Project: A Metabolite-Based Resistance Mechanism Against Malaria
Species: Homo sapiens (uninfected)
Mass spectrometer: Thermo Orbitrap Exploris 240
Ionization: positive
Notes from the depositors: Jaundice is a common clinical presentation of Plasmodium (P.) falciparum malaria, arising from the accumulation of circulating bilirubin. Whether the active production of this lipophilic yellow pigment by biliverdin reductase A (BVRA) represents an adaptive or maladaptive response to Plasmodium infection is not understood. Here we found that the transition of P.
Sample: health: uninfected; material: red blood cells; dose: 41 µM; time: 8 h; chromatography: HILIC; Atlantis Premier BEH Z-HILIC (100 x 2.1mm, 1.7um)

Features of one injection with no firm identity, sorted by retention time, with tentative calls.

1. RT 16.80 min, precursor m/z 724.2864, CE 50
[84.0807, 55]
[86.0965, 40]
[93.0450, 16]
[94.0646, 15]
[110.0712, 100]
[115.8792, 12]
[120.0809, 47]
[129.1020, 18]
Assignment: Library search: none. Formula: undetermined. Small ions: 129.1020 C6H13N2O+, 120.0809 C8H10N+, 110.0712 C5H8N3+, 94.0646 C6H8N+, 93.0450 C5H5N2+, 86.0965 C5H12N+, 84.0807 C5H10N+. The spectrum may be mixed.

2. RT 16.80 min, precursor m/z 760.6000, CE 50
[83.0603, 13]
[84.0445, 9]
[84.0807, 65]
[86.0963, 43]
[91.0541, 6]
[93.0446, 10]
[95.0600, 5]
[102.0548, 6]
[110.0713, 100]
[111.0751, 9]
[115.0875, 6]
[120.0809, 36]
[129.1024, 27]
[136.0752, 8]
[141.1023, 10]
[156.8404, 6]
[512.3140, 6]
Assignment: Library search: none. Formula: undetermined. Small ions: 141.1023 C7H13N2O+, 136.0752 C8H10NO+, 129.1024 C6H13N2O+, 120.0809 C8H10N+, 110.0713 C5H8N3+, 102.0548 C4H8NO2+, 93.0446 C5H5N2+, 91.0541 C7H7+, 86.0963 C5H12N+, 84.0807 C5H10N+, 84.0445 C4H6NO+, 83.0603 C4H7N2+. The spectrum may be mixed.

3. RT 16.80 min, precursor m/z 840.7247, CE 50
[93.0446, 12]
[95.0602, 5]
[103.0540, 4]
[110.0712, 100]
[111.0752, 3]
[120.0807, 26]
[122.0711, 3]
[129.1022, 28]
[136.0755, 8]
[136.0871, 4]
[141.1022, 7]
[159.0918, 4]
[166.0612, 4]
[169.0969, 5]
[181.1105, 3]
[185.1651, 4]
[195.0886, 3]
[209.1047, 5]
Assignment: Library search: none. Formula: undetermined. Small ions: 141.1022 C7H13N2O+, 136.0755 C8H10NO+, 129.1022 C6H13N2O+, 120.0807 C8H10N+, 110.0712 C5H8N3+, 95.0602 C5H7N2+, 93.0446 C5H5N2+.

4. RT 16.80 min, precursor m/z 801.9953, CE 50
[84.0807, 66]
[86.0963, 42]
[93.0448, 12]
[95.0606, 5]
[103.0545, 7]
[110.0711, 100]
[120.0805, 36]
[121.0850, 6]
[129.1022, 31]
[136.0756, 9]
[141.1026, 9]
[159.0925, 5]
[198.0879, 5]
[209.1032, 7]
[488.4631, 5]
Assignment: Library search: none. Formula: undetermined. Small ions: 136.0756 C8H10NO+, 129.1022 C6H13N2O+, 120.0805 C8H10N+, 110.0711 C5H8N3+, 103.0545 C8H7+, 95.0606 C5H7N2+, 93.0448 C5H5N2+, 86.0963 C5H12N+, 84.0807 C5H10N+. The spectrum may be mixed.

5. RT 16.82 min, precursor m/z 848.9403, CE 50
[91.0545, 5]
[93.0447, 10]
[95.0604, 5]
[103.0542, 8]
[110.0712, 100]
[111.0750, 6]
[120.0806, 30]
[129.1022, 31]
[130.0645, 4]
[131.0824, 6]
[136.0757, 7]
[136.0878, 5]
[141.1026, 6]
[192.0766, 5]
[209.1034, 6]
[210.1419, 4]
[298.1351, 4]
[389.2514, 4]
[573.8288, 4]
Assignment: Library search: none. Formula: undetermined. Small ions: 141.1026 C7H13N2O+, 136.0757 C8H10NO+, 129.1022 C6H13N2O+, 120.0806 C8H10N+, 110.0712 C5H8N3+, 103.0542 C8H7+, 93.0447 C5H5N2+, 91.0545 C7H7+. The spectrum may be mixed.

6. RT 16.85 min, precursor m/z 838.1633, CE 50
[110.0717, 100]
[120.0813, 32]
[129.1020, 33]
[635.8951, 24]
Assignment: Ion formula probably C25H43N7O17P3S+. This scan alone may not settle the call. Estimated probability 0.77. The spectrum may be mixed.
Structure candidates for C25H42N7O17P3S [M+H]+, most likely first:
  butanoyl-CoA, CCCC(=O)SCCNC(=O)CCNC(=O)C(O)C(C)(C)COP(=O)(O)OP(=O)(O)OCC1OC(n2cnc3c(N)ncnc32)C(O)C1OP(=O)(O)O, p=0.25
  something else, p=0.75
Peak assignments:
  110.0717 C5H8N3+
  120.0813 C8H10N+
  129.1020 C6H13N2O+

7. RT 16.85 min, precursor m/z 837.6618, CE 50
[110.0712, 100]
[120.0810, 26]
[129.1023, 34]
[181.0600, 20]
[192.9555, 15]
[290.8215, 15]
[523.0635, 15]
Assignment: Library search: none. Formula: undetermined. Small ions: 129.1023 C6H13N2O+, 120.0810 C8H10N+, 110.0712 C5H8N3+. The spectrum may be mixed.

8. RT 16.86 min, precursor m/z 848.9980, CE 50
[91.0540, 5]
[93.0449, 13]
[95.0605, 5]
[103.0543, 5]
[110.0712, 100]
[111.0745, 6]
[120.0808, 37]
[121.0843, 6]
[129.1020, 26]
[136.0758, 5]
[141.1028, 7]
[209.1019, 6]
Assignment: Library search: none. Formula: undetermined. Small ions: 136.0758 C8H10NO+, 129.1020 C6H13N2O+, 120.0808 C8H10N+, 110.0712 C5H8N3+, 93.0449 C5H5N2+.
